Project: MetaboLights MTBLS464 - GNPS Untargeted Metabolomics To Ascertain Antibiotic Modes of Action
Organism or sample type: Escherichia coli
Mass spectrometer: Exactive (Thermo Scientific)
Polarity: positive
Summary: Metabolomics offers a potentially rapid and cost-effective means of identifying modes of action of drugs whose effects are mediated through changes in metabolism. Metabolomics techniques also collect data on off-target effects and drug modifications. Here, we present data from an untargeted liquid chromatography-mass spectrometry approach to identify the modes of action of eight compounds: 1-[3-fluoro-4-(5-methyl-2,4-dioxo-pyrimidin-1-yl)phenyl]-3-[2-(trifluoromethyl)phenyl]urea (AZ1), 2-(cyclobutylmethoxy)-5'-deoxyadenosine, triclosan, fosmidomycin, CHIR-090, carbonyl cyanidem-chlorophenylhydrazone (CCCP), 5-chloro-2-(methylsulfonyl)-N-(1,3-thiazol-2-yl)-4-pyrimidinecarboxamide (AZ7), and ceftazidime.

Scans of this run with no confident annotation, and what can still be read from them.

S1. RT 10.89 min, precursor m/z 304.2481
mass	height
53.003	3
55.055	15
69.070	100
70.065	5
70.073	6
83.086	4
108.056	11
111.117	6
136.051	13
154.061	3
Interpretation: [M+NH4]+ of C16H30O4; a weak lead is 2,2,4-Trimethyl-1,3-pentadienol diisobutyrate, CC(C)C(=O)OCC(C)(C)C(OC(=O)C(C)C)C(C)C or something close to it. Likely class: Carboxylic acids and derivatives.
Structure candidates for C16H30O4 [M+NH4]+, most likely first: 0.32 2,2,4-Trimethyl-1,3-pentadienol diisobutyrate, CC(C)C(=O)OCC(C)(C)C(OC(=O)C(C)C)C(C)C; 0.04 (3-butanoyloxy-2,2,4-trimethylpentyl) butanoate, CCCC(=O)OCC(C)(C)C(OC(=O)CCC)C(C)C; 0.03 2,4,4-trimethylpentane-1,3-diyl bis(2-methylpropanoate), CC(C)C(=O)OCC(C)C(OC(=O)C(C)C)C(C)(C)C; 0.61 other

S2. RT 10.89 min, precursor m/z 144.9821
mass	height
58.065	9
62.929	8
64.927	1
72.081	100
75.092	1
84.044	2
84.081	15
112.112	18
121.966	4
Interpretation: No formula scored well. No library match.

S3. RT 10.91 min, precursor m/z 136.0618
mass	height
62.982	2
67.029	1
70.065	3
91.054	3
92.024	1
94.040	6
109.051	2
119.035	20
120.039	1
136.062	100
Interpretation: Losses from the precursor: NH3 to 119.035. Low-mass fragments fit 119.035 C5H3N4+, 109.051 C4H5N4+, 94.040 C4H4N3+, 92.024 C4H2N3+, 67.029 C3H3N2+. Tentative formulas, best first: C5H6N5+ (53% of fragment height). Top candidate: [M+H]+ of C5H5N5. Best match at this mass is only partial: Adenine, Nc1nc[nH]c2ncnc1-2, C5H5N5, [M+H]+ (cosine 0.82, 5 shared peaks).

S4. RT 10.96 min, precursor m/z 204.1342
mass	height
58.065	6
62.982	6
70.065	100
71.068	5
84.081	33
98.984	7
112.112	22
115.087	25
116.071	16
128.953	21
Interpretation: Ion C8H18N3O3+, likely [M+H]+ of C8H17N3O3; structure open. Likely class: Carboxylic acids and derivatives.
Structure candidates for C8H17N3O3 [M+H]+, most likely first: 0.32 5-amino-2-(3-aminopropanoylamino)pentanoic acid, NCCCC(NC(=O)CCN)C(=O)O; 0.03 5-amino-2-[[(2S)-2-aminopropanoyl]amino]pentanoic acid, CC(N)C(=O)NC(CCCN)C(=O)O; 0.65 other

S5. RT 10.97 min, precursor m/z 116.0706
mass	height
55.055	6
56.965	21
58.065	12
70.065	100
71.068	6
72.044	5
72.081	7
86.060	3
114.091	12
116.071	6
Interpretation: Losses from the precursor: CH2O2 to 70.065. [M+H]+ of C5H9NO2; a weak lead is Proline, O=C(O)C1CCCN1 or something close to it. Likely class: Carboxylic acids and derivatives.
Structure candidates for C5H9NO2 [M+H]+, most likely first: 0.20 Proline, O=C(O)C1CCCN1; 0.80 other

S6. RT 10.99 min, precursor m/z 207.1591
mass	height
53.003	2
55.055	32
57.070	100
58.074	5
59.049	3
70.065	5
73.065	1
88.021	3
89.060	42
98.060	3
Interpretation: [M+H]+ of C10H22O4; best candidate, uncertain: Triethylene glycol monobutyl ether, CCCCOCCOCCOCCO. Likely class: Organooxygen compounds.
Structure candidates for C10H22O4 [M+H]+, most likely first: 0.57 Triethylene glycol monobutyl ether, CCCCOCCOCCOCCO; 0.43 other

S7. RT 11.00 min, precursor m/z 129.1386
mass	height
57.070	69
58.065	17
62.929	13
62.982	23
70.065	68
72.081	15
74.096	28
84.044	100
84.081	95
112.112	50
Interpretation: Losses from the precursor: NH3 to 112.112, C2H7N to 84.081, C3H9N to 70.065. The ion is C7H17N2+.

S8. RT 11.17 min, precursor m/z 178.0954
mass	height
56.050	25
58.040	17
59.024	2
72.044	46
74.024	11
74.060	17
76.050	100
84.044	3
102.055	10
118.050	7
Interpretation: Low-mass fragments fit 118.050 C4H8NO3+, 102.055 C4H8NO2+, 74.060 C3H8NO+, 72.044 C3H6NO+, 56.050 C3H6N+. No formula scored well. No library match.

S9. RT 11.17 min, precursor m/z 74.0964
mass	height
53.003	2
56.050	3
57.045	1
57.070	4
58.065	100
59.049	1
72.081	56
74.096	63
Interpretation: Ion C4H12N+, likely [M+H]+ of C4H11N; structure open. Likely class: Organonitrogen compounds.
Structure candidates for C4H11N [M+H]+, most likely first: 0.27 N,N-Dimethylethylamine, CCN(C)C; 0.17 Diethylamine, CCNCC; 0.56 other

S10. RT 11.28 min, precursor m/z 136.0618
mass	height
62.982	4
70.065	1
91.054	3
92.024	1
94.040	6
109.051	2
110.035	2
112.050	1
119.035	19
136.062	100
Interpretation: Losses from the precursor: NH3 to 119.035. The ion is C5H6N5+. Likely class: Imidazopyrimidines. A better scan would help confirm this.

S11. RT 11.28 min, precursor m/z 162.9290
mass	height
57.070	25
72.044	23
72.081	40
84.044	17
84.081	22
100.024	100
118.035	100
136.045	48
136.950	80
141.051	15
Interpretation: No formula scored well. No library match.

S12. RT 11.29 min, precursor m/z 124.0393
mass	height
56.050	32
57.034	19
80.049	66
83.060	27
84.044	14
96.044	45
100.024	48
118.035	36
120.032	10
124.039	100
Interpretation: Losses from the precursor: CO to 96.044, CO2 to 80.049. [M+H]+ of C6H5NO2; best candidate, uncertain: nicotinic acid, O=C(O)c1cccnc1. Likely class: Pyridines and derivatives.
Structure candidates for C6H5NO2 [M+H]+, most likely first: 0.56 nicotinic acid, O=C(O)c1cccnc1; 0.08 Isonicotinic acid, O=C(O)c1ccncc1; 0.36 other

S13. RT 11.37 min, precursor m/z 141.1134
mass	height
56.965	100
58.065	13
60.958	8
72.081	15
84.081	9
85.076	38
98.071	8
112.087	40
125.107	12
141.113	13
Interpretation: The ion is C6H13N4+.

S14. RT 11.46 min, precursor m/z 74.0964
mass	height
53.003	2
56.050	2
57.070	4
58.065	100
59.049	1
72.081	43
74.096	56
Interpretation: Ion C4H12N+, likely [M+H]+ of C4H11N; structure open. Likely class: Organonitrogen compounds.
Structure candidates for C4H11N [M+H]+, most likely first: 0.27 N,N-Dimethylethylamine, CCN(C)C; 0.17 Diethylamine, CCNCC; 0.56 other

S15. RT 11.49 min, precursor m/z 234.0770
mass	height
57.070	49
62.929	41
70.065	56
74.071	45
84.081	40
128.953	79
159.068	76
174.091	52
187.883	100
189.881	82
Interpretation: The ion is C7H17NNaO4S+. Another ion of the same compound would help confirm this.
